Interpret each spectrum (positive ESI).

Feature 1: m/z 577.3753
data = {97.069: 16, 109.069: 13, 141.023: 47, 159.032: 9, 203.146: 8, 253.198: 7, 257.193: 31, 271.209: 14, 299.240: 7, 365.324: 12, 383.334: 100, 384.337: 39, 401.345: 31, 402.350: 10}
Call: C33H53O8+; most likely C33H52O8 as [M+H]+. No structure assigned. Likely class: Steroids and steroid derivatives. Retention time: 6.6 min.
Annotated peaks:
203.146 = C14H19O+
253.198 = C19H25+
257.193 = C18H25O+
271.209 = C19H27O+
299.240 = C21H31O+
365.324 = C27H41+
383.334 = C27H43O+ (loss of C6H10O7)
401.345 = C27H45O2+ (loss of C6H8O6)

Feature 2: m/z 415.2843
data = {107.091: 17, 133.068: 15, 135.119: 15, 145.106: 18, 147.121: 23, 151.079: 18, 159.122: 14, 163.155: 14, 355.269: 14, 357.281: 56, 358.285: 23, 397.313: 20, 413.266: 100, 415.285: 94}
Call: Composition C24H40NaO4+; not identified further. This scan alone may not settle the call. Retention time: 6.3 min.

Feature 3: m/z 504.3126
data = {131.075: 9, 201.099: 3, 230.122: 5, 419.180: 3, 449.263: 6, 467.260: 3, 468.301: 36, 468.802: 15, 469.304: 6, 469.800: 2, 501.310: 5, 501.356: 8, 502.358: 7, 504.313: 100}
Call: Ion formula probably C25H47NO7P+. Possibly formed in the source. Retention time: 6.6 min.

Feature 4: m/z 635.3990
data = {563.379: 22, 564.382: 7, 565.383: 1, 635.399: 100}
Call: C30H60NaO12+; most likely C30H60O12 as [M+Na]+. No structure assigned. Another ion of the same compound would help confirm this. Retention time: 5.8 min.

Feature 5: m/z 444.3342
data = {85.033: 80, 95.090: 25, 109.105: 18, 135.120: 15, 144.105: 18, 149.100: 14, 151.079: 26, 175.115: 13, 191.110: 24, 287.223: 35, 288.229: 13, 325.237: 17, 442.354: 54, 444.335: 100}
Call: Ion formula probably C24H46NO6+. Some main peaks are unassigned, so the spectrum may be mixed. Retention time: 6.0 min.

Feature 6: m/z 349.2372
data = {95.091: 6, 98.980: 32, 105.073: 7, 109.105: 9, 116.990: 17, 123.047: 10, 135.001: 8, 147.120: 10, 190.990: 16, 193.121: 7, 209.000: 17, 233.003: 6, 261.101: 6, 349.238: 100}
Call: Ion formula probably C21H33O4+. This scan alone may not settle the call. Some main peaks are unassigned, so the spectrum may be mixed. Retention time: 7.0 min.

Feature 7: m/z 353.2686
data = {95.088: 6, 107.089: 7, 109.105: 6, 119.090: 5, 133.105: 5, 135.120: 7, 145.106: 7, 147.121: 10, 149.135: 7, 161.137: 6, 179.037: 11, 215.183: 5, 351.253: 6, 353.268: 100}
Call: Composition C19H38NaO4+; not identified further. Another ion of the same compound would help confirm this. Retention time: 6.4 min.

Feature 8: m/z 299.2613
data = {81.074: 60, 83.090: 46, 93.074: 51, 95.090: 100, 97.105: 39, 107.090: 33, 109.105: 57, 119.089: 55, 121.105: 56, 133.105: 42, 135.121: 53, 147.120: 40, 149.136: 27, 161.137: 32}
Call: Composition C18H35O3+; not identified further. This scan alone may not settle the call. Some main peaks are unassigned, so the spectrum may be mixed. Retention time: 6.8 min.

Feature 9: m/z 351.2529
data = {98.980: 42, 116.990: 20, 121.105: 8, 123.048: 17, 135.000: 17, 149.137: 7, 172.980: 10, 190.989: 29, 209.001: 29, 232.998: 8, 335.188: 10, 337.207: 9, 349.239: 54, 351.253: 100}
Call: Ion formula probably C19H36NaO4+. Some main peaks are unassigned, so the spectrum may be mixed. Retention time: 6.9 min.

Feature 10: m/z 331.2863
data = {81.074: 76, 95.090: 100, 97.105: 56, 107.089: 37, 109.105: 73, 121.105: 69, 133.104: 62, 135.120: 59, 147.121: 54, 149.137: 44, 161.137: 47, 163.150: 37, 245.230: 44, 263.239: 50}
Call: C19H39O4+; most likely C19H38O4 as [M+H]+. No structure assigned. Some main peaks are unassigned, so the spectrum may be mixed. Retention time: 6.4 min.

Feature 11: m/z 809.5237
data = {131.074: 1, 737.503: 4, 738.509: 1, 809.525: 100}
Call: Ion formula probably C39H78NaO15+. Another ion of the same compound would help confirm this. Retention time: 6.6 min.

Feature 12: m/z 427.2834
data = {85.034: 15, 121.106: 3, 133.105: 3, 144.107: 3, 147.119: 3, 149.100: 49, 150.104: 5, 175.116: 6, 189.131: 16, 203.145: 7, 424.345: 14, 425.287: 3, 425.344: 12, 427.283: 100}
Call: Ion formula probably C25H40NaO4+. Another ion of the same compound would help confirm this. Some main peaks are unassigned, so the spectrum may be mixed. Retention time: 6.7 min.

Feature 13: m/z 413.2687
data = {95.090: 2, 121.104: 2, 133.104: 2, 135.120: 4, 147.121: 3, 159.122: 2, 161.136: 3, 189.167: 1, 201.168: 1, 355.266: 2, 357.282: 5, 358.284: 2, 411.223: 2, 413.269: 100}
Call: C24H38NaO4+; most likely C24H38O4 as [M+Na]+. No structure assigned. Retention time: 5.8 min.

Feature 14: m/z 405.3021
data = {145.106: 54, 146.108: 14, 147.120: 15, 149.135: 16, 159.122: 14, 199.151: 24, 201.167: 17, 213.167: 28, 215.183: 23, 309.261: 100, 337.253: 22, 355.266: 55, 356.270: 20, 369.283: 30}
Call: Composition C25H41O4+; not identified further. This scan alone may not settle the call. Retention time: 6.7 min.

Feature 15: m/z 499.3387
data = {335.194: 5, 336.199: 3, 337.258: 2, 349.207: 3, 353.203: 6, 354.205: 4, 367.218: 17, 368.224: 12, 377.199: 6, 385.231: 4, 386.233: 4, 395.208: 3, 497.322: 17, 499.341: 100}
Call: Ion formula probably C29H48NaO5+. This scan alone may not settle the call. Retention time: 5.9 min.

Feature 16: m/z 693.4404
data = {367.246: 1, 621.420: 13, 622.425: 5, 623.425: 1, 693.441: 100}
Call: Ion formula probably C33H66NaO13+. Another ion of the same compound would help confirm this. Retention time: 6.1 min.

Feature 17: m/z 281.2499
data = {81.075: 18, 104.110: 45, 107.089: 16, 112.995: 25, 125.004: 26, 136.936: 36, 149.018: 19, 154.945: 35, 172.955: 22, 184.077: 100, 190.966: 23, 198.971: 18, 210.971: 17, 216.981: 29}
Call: Not annotated. Retention time: 6.4 min.

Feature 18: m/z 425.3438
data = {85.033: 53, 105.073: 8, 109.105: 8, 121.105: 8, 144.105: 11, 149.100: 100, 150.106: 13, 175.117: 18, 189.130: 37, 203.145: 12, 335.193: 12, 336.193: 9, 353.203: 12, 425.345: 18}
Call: Ion formula probably C29H45O2+. Some main peaks are unassigned, so the spectrum may be mixed. Retention time: 6.7 min.

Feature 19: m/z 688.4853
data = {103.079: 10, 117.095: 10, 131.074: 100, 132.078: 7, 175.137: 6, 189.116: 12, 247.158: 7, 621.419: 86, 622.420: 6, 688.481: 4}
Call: Composition C33H70NO13+; not identified further. This scan alone may not settle the call. Retention time: 6.1 min.

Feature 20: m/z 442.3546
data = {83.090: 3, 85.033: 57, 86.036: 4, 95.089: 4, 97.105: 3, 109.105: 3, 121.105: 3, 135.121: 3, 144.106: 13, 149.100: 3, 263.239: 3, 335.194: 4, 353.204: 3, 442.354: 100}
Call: Ion formula probably C25H48NO5+. Retention time: 5.8 min.

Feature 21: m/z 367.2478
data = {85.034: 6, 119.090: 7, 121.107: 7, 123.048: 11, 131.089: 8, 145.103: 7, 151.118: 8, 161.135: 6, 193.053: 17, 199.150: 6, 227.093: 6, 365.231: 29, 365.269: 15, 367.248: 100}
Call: Ion formula probably C21H35O5+. This scan alone may not settle the call. Retention time: 5.9 min.

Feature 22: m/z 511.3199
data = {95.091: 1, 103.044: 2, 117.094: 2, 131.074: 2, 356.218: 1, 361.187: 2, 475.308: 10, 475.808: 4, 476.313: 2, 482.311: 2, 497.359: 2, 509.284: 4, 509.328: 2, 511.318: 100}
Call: Ion formula probably C26H49NaO6P+. Another ion of the same compound would help confirm this. Retention time: 6.9 min.

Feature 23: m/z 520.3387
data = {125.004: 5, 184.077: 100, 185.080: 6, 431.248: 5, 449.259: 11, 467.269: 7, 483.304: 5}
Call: C26H51NO7P+; most likely C26H50NO7P as [M+H]+. No structure assigned. Likely class: Glycerophospholipids. Retention time: 6.4 min.
Annotated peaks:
184.077 = C12H10NO+

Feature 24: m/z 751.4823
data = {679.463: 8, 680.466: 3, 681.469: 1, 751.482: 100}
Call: Ion formula probably C36H72NaO14+. Another ion of the same compound would help confirm this. Retention time: 6.3 min.

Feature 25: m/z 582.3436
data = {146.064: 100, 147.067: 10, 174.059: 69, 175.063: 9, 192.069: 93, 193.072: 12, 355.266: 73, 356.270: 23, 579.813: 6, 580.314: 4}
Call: Composition C34H48NO7+; not identified further. This scan alone may not settle the call. Some main peaks are unassigned, so the spectrum may be mixed. Retention time: 6.3 min.

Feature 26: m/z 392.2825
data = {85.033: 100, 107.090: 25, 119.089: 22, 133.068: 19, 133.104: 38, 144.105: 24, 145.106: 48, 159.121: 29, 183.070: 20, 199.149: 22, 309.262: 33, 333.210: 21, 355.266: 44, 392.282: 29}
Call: Ion formula probably C23H38NO4+. This scan alone may not settle the call. Some main peaks are unassigned, so the spectrum may be mixed. Retention time: 6.1 min.

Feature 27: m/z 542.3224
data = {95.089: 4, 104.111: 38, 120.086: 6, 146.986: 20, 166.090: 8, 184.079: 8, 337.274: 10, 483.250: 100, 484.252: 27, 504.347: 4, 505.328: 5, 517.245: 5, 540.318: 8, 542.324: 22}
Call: Tentatively the lipid LPC 18:2 (C26H50NO7P, [M+Na]+). This scan alone may not settle the call. Retention time: 6.5 min.
Annotated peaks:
146.986 = C4H4O4P+
483.250 = C23H41NaO7P+ (loss of C3H9N)
505.328 = C26H50O7P+ (loss of NNa)
542.324 = C26H50NNaO7P+ precursor

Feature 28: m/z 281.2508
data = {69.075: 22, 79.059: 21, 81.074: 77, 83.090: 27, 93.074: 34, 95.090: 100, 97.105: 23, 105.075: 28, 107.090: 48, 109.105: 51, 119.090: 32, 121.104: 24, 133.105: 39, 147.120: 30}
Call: Ion formula probably C18H33O2+. This scan alone may not settle the call. Some main peaks are unassigned, so the spectrum may be mixed. Retention time: 6.8 min.

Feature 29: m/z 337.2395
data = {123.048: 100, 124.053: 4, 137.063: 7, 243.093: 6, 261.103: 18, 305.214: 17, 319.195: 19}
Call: Ion formula probably C20H33O4+. Some main peaks are unassigned, so the spectrum may be mixed. Retention time: 6.9 min.

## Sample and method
Sample origin: Mus musculus
MS platform: impact
Preparation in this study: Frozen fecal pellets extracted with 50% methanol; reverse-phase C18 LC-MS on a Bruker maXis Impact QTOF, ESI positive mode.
This injection: infection phase: post; method: LC-MS C18 positive ESI, maXis Impact; material: feces; health: Chagas disease (infected); latitude and longitude as deposited: 32.84 N, 117.26 W; time: day 17 post-infection; treatment: Trypanosoma cruzi infection (CL+Luc); extract: 50% methanol
Keywords: Chagas, fecal, Trypanosoma cruzi
